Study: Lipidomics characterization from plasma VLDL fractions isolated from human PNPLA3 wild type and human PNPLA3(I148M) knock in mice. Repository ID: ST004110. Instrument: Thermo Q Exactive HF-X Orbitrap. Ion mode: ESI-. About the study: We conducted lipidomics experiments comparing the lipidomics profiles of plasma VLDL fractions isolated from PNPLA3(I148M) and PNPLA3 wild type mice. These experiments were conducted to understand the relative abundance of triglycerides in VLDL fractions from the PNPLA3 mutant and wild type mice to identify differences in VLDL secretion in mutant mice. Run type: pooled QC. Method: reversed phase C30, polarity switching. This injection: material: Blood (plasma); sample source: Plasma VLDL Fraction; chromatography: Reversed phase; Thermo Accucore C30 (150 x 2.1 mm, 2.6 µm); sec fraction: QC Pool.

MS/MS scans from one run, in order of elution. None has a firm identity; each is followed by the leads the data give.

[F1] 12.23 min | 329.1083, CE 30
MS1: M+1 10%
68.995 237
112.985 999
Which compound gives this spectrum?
Tentative composition C10H16F3N4O5-. This ion alone may not settle the call.
Peaks: m/z 112.985 C2F3O2-

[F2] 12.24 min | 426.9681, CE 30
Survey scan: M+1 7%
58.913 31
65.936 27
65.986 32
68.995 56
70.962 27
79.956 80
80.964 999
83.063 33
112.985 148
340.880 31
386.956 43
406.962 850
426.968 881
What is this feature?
Likely inorganic or metal-containing ion.

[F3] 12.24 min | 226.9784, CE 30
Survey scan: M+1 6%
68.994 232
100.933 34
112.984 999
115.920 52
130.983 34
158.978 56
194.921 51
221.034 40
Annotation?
Likely inorganic or metal-containing ion.

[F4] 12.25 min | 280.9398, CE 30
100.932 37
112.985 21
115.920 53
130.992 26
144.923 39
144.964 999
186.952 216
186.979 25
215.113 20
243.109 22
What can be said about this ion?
Likely inorganic or metal-containing ion. The spectrum may be mixed.

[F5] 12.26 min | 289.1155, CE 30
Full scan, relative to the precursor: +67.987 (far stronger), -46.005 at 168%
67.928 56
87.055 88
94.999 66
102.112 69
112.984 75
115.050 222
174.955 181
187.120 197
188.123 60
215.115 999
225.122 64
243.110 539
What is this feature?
Tentative composition C10H17N4O6-. Class: Carboxylic acids and derivatives.
Peaks: m/z 243.110 C9H15N4O4- loss of CH2O2 | m/z 215.115 C8H15N4O3- loss of C2H2O3 | m/z 187.120 C7H15N4O2- loss of C3H2O4 | m/z 115.050 C4H7N2O2- loss of C6H10N2O4 | m/z 94.999 CH3O5- loss of C9H14N4O

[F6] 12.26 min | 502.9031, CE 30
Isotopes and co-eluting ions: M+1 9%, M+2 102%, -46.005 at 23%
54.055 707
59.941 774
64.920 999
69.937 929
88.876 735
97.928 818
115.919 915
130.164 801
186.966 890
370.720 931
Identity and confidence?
Likely inorganic or metal-containing ion.

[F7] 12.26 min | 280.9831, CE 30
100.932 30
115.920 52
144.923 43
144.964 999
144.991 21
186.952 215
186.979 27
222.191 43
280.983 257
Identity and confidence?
Likely inorganic or metal-containing ion. The spectrum may be mixed.

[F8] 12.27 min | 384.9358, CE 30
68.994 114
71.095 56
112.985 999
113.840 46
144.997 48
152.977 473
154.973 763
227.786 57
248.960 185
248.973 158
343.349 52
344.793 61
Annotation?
Likely inorganic or metal-containing ion.

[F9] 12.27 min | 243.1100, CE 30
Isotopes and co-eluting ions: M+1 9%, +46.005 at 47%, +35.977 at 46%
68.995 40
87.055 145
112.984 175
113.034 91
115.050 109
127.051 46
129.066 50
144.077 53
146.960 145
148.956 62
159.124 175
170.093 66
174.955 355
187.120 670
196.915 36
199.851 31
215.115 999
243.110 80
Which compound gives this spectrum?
Likely magnesium adduct ion: MgC11H15N4O-.

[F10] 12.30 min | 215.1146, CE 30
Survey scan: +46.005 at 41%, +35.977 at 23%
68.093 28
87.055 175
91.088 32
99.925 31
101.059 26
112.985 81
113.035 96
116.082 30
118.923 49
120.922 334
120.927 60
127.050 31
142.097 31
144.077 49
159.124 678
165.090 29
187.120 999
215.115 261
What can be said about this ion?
Tentative composition C8H15N4O3-. Class: Carboxylic acids and derivatives.
Peaks: m/z 215.115 precursor | m/z 187.120 C7H15N4O2- loss of CO | m/z 159.124 C6H15N4O- loss of C2O2 | m/z 144.077 C5H10N3O2- loss of C3H5NO | m/z 113.035 C4H5N2O2- loss of C4H10N2O | m/z 87.055 C3H7N2O- loss of C5H8N2O2

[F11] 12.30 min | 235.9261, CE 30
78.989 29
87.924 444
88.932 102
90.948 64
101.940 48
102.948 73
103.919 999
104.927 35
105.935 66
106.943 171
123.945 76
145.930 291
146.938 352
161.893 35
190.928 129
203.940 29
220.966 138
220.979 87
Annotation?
Likely inorganic or metal-containing ion.

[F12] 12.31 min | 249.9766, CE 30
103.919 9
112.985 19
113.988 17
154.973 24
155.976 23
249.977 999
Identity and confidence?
Likely inorganic or metal-containing ion.

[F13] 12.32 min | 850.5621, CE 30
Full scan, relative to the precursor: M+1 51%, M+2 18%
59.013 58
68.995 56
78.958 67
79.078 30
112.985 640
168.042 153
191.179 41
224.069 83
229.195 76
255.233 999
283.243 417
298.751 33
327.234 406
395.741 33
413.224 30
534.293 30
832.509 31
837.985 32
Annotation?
Likely the lipid PC 38:6 (C46H80NO8P, [M+HCOO]-).
Peaks: m/z 327.234 C22H31O2- | m/z 283.243 C21H31- | m/z 255.233 C16H31O2- | m/z 229.195 C17H25- | m/z 224.069 C7H15NO5P- | m/z 191.179 C14H23- | m/z 168.042 C4H11NO4P-

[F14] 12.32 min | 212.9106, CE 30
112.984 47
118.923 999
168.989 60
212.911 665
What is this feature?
Likely inorganic or metal-containing ion.

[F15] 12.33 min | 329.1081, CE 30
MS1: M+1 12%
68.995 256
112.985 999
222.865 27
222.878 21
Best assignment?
Tentative composition C10H16F3N4O5-. This ion alone may not settle the call.
Peaks: m/z 112.985 C2F3O2-

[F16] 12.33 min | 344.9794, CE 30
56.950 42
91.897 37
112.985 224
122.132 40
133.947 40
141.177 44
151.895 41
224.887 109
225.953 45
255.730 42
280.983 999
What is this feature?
Likely inorganic or metal-containing ion.

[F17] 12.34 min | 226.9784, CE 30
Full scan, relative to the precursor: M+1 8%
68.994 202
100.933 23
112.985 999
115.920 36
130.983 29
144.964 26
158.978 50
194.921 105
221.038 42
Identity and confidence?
Likely inorganic or metal-containing ion. A better scan would help confirm this.

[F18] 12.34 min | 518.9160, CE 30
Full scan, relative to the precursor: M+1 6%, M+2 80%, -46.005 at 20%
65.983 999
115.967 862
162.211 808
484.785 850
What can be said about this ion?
Likely inorganic or metal-containing ion.

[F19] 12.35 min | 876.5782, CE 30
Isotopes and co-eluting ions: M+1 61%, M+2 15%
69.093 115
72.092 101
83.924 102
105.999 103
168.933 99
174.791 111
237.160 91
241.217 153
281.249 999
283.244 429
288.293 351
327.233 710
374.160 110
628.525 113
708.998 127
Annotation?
Likely formula C48H82NO8P ([M+HCOO]-, ion C49H83NO10P-). Class: Glycerophospholipids. A better scan would help confirm this.
Peaks: m/z 374.160 C20H24NO6- | m/z 327.233 C22H31O2- | m/z 283.244 C21H31- | m/z 281.249 C18H33O2- | m/z 241.217 C15H29O2-

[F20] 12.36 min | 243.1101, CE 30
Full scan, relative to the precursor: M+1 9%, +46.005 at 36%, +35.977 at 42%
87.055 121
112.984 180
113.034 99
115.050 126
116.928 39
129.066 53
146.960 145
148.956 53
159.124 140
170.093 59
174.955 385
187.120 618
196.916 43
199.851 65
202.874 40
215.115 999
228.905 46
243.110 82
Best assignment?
Likely magnesium adduct ion: MgC11H15N4O-.

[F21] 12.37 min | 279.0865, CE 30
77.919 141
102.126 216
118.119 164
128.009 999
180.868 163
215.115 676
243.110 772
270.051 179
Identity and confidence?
Losses from the precursor: HCl to 243.110. Ranked ion formulas (unconfirmed): C9H16ClN4O4- 0.09.

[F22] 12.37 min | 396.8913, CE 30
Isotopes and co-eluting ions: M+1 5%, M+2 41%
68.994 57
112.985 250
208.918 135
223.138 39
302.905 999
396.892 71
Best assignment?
Likely inorganic or metal-containing ion.

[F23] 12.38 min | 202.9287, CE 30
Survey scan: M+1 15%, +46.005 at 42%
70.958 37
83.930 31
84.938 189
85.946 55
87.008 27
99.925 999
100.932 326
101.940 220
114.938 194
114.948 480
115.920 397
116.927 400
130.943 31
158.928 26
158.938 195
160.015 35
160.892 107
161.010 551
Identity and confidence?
Likely inorganic or metal-containing ion.

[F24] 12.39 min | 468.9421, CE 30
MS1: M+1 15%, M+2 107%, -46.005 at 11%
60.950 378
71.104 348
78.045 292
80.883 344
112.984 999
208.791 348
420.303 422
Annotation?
Likely inorganic or metal-containing ion.

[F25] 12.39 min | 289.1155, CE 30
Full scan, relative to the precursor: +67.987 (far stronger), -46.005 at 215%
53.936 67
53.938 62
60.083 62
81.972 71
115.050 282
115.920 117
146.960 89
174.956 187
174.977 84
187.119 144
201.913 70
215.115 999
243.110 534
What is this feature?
Tentative composition C10H17N4O6-. Class: Carboxylic acids and derivatives.
Peaks: m/z 243.110 C9H15N4O4- loss of CH2O2 | m/z 215.115 C8H15N4O3- loss of C2H2O3 | m/z 187.119 C7H15N4O2- loss of C3H2O4 | m/z 115.050 C4H7N2O2- loss of C6H10N2O4
